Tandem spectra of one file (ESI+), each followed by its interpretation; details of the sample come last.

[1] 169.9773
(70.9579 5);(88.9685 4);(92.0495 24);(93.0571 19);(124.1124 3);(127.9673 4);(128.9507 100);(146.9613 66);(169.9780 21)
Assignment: Reads as inorganic or metal-containing ion. Elutes at 8.0 min.

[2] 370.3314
(70.0651 8) (C4H8N+);(88.0757 53) (C4H10NO+);(106.0863 100) (C4H12NO2+);(309.2785 18) (C20H37O2+);(324.3262 29) (C21H42NO+);(325.3295 11);(328.0822 5)
Assignment: Probably FA 18:1 amide of diethanolamine, C22H43NO3, as [M+H]+. Elutes at 8.2 min.

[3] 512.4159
(57.0703 27) (C4H9+);(71.0857 37) (C5H11+);(73.0648 7) (C4H9O+);(85.1012 12) (C6H13+);(89.0598 100) (C4H9O2+);(90.0633 4);(133.0860 52) (C6H13O3+);(177.1125 6) (C8H17O4+);(208.1408 4);(433.0197 4)
Assignment: Tentatively Dodecylheptaglycol, CCCCCCCCCCCCOCCOCCOCCOCCOCCOCCOCCO or a related isomer (C26H54O8, [M+NH4]+). Likely class: Organooxygen compounds. Elutes at 8.1 min.
Possible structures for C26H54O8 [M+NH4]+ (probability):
  0.52 Dodecylheptaglycol, CCCCCCCCCCCCOCCOCCOCCOCCOCCOCCOCCO
  0.48 not listed

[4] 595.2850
(120.9665 5);(176.9923 21) (C3H7NaO5P+);(203.0529 22) (C6H12NaO6+);(265.0082 42) (C6H11NaO8P+);(283.0191 100) (C6H13NaO9P+);(313.2734 97) (C19H37O3+);(314.2755 7);(357.0536 6);(415.2226 51) (C19H37NaO6P+);(433.2327 26) (C19H39NaO7P+)
Assignment: Probably LPI 16:0, C25H49O12P, as [M+Na]+. Elutes at 7.8 min.

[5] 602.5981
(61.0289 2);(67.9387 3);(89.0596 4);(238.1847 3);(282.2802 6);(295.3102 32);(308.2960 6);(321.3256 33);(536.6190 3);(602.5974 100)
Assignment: By mass alone: 89.0596 C4H9O2+, 61.0289 C2H5O2+. Tentative formulas, best first: C39H76N3O+ 0.08. Elutes at 8.0 min.

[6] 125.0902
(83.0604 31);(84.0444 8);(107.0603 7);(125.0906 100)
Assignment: Likely formula C6H9N3 ([M+H]+, ion C6H10N3+). What was isolated is the M+1 isotope of that ion. Elutes at 7.8 min.

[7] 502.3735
(57.0702 14) (C4H9+);(71.0856 50) (C5H11+);(85.1012 27) (C6H13+);(89.0598 100);(121.0649 48) (C8H9O+);(133.0860 62);(165.0916 36) (C10H13O2+);(177.1120 7);(247.2054 31) (C17H27O+);(291.2324 27)
Assignment: Tentatively CCCCCCCCCc1ccc(OCCOCCOCCOCCOCCOCCO)cc1 or a related isomer (C27H48O7, [M+NH4]+). Likely class: Phenol ethers. Elutes at 7.8 min.
Possible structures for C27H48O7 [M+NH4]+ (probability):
  0.41 CCCCCCCCCc1ccc(OCCOCCOCCOCCOCCOCCO)cc1
  0.15 CCCCCCC(C)(C)c1ccc(OCCOCCOCCOCCOCCOCCO)cc1
  0.05 CCCCCCCCCc1ccccc1OCCOCCOCCOCCOCCOCCO
  0.39 not listed

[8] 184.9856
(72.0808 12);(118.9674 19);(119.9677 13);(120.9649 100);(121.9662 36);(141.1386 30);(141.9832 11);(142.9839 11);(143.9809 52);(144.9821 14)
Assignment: Reads as inorganic or metal-containing ion. Elutes at 7.8 min.

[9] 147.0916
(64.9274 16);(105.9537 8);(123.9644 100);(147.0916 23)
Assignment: Reads as inorganic or metal-containing ion. Elutes at 7.9 min.

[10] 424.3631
(57.0703 25) (C4H9+);(71.0856 24) (C5H11+);(85.1012 17) (C6H13+);(89.0597 100);(117.0912 3);(133.0860 43)
Assignment: Tentatively Laureth-5, CCCCCCCCCCCCOCCOCCOCCOCCOCCO or a related isomer (C22H46O6, [M+NH4]+). Likely class: Organooxygen compounds. Elutes at 8.1 min.
Possible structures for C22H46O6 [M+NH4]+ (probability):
  0.69 Laureth-5, CCCCCCCCCCCCOCCOCCOCCOCCOCCO
  0.07 CCCCCC(C)CCCCCOCCOCCOCCOCCOCCO
  0.06 CCCCCCCCC(C)CCOCCOCCOCCOCCOCCO
  0.03 CCCCCCC(C)CCCCOCCOCCOCCOCCOCCO
  0.15 not listed

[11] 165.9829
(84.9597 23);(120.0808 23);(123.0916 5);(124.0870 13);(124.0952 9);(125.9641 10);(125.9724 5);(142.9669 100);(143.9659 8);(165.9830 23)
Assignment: Reads as inorganic or metal-containing ion. Elutes at 7.9 min.

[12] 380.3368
(57.0702 22) (C4H9+);(71.0857 25) (C5H11+);(85.1013 15) (C6H13+);(89.0597 100);(107.0703 5) (C4H11O3+);(133.0860 30);(195.1221 9) (C8H19O5+)
Assignment: Likely 3,6,9,12-Tetraoxatetracosan-1-ol, CCCCCCCCCCCCOCCOCCOCCOCCO or a close isomer (C20H42O5, [M+NH4]+). Likely class: Organooxygen compounds. Elutes at 8.1 min.
Possible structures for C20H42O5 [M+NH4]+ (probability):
  0.81 3,6,9,12-Tetraoxatetracosan-1-ol, CCCCCCCCCCCCOCCOCCOCCOCCO
  0.05 2-[2-[2-[2-(5-methylundecoxy)ethoxy]ethoxy]ethoxy]ethanol, CCCCCCC(C)CCCCOCCOCCOCCOCCO
  0.14 not listed

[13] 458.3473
(57.0702 24) (C4H9+);(71.0857 45) (C5H11+);(85.1013 28) (C6H13+);(89.0597 100);(121.0648 53) (C8H9O+);(133.0860 59);(165.0910 56) (C10H13O2+);(209.1173 16) (C12H17O3+);(247.2058 20) (C17H27O+);(291.2310 18)
Assignment: Tentatively CCCCCCCCCc1ccc(OCCOCCOCCOCCOCCO)cc1 or a related isomer (C25H44O6, [M+NH4]+). Elutes at 7.8 min.
Possible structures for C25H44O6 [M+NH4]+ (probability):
  0.17 CCCCCCCCCc1ccc(OCCOCCOCCOCCOCCO)cc1
  0.13 CCCCCCC(C)(C)c1ccc(OCCOCCOCCOCCOCCO)cc1
  0.70 not listed

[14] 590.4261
(57.0701 14) (C4H9+);(71.0856 42) (C5H11+);(85.1012 16) (C6H13+);(87.0442 11) (C4H7O2+);(89.0598 100);(121.0641 10) (C8H9O+);(133.0857 61);(165.0911 24) (C10H13O2+);(247.2057 40) (C17H27O+);(291.2319 38) (C19H31O2+)
Assignment: Tentatively CCCCCCCCCc1ccc(OCCOCCOCCOCCOCCOCCOCCOCCO)cc1 or a related isomer (C31H56O9, [M+NH4]+). Likely class: Phenol ethers. Elutes at 7.8 min.
Possible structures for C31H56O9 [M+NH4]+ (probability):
  0.42 CCCCCCCCCc1ccc(OCCOCCOCCOCCOCCOCCOCCOCCO)cc1
  0.07 CCCCCCC(C)(C)c1ccc(OCCOCCOCCOCCOCCOCCOCCOCCO)cc1
  0.03 CCC(C)CCC(CC)c1ccc(OCCOCCOCCOCCOCCOCCOCCOCCO)cc1
  0.48 not listed

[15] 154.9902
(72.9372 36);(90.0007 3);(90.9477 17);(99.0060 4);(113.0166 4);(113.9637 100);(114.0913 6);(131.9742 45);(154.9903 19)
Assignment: Reads as inorganic or metal-containing ion. Elutes at 7.9 min.

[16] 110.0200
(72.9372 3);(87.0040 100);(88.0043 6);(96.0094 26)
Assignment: Reads as magnesium adduct ion (MgC2H4N3O+). Elutes at 7.9 min.

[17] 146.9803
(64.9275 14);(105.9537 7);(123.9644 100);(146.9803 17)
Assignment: Reads as magnesium adduct ion (MgC2H4N2O2Cl+). Elutes at 7.6 min.

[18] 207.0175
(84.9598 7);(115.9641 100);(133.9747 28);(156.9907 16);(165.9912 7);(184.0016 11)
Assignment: Reads as inorganic or metal-containing ion. Elutes at 7.9 min.

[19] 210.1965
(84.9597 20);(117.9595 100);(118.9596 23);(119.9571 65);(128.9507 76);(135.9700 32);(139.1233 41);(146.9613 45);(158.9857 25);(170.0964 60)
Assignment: Best ion formula, uncertain: C12H24N3+. This spectrum alone may not be enough to confirm it. Some main peaks are unassigned, so the spectrum may be mixed. Elutes at 7.7 min.

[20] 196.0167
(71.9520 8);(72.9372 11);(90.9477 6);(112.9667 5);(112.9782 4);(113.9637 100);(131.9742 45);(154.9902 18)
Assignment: Reads as inorganic or metal-containing ion. Elutes at 7.7 min.

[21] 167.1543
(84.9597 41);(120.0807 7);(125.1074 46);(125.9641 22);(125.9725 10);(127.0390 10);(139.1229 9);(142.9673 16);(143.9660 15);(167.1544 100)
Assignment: Ion formula C10H19N2+; adduct and structure open. Elutes at 8.0 min.

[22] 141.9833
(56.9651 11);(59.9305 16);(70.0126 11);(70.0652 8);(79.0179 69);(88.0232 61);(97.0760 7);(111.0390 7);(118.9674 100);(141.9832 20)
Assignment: Reads as inorganic or metal-containing ion. This scan alone may not settle the call. Elutes at 7.9 min.

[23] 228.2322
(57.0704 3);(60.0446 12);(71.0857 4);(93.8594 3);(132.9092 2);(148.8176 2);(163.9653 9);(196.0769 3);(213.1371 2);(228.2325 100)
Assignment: Ion formula C14H30NO+; adduct and structure open. Elutes at 8.0 min.

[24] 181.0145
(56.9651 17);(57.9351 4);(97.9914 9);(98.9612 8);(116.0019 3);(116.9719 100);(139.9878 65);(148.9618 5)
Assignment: Reads as inorganic or metal-containing ion. Elutes at 7.7 min.

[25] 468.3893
(57.0702 23) (C4H9+);(71.0855 17) (C5H11+);(73.0648 3);(81.0697 3);(85.1012 18) (C6H13+);(89.0597 100);(97.1011 3);(133.0859 38);(177.1125 9)
Assignment: Tentatively Hexaethylene glycol monododecyl ether, CCCCCCCCCCCCOCCOCCOCCOCCOCCOCCO or a related isomer (C24H50O7, [M+NH4]+). Likely class: Organooxygen compounds. Elutes at 8.1 min.
Possible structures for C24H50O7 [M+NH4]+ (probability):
  0.56 Hexaethylene glycol monododecyl ether, CCCCCCCCCCCCOCCOCCOCCOCCOCCOCCO
  0.44 not listed

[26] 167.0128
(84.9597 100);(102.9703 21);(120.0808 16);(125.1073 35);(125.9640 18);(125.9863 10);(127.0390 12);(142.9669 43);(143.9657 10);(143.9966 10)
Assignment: Reads as inorganic or metal-containing ion. This scan alone may not settle the call. Elutes at 7.7 min.

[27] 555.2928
(57.0703 14) (C4H9+);(71.0854 15) (C5H11+);(81.0699 8) (C6H9+);(83.0854 9) (C6H11+);(85.1012 9) (C6H13+);(95.0854 15) (C7H11+);(98.9841 16) (H4O4P+);(123.1167 7) (C9H15+);(155.0104 100) (C3H8O5P+);(313.2733 36) (C19H37O3+)
Assignment: Probably LPI 16:0, C25H49O12P, as [M+H-H2O]+. Elutes at 7.8 min.

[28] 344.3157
(70.0652 7) (C4H8N+);(88.0757 51) (C4H10NO+);(106.0863 100) (C4H12NO2+);(283.2627 23) (C18H35O2+)
Assignment: Likely N,N-bis(2-hydroxyethyl)hexadecanamide, CCCCCCCCCCCCCCCC(=O)N(CCO)CCO or a close isomer (C20H41NO3, [M+H]+). Likely class: Fatty Acyls. Elutes at 8.0 min.
Possible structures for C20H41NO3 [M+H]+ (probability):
  0.78 N,N-bis(2-hydroxyethyl)hexadecanamide, CCCCCCCCCCCCCCCC(=O)N(CCO)CCO
  0.22 not listed

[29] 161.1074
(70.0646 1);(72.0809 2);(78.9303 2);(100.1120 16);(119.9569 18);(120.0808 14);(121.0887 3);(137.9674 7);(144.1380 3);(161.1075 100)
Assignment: Best ion formula, uncertain: C10H13N2+. Elutes at 7.7 min.

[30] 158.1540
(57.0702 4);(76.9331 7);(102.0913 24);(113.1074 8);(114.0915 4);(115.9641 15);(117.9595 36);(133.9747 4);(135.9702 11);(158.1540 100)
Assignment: Best ion formula, uncertain: C9H20NO+. This spectrum alone may not be enough to confirm it. Elutes at 7.6 min.

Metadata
Species named by the depositors: Mammalia
Instrument: Q Exactive
Study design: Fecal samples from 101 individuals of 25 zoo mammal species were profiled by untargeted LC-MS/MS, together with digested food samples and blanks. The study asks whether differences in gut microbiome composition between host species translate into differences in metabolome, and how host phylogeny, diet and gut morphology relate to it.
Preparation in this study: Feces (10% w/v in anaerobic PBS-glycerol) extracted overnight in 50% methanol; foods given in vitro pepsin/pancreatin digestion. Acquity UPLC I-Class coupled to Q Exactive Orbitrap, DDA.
Sample metadata: method: LC-MS/MS, Q Exactive, DDA; extract: 50% methanol; material: in vitro digested food
Dataset: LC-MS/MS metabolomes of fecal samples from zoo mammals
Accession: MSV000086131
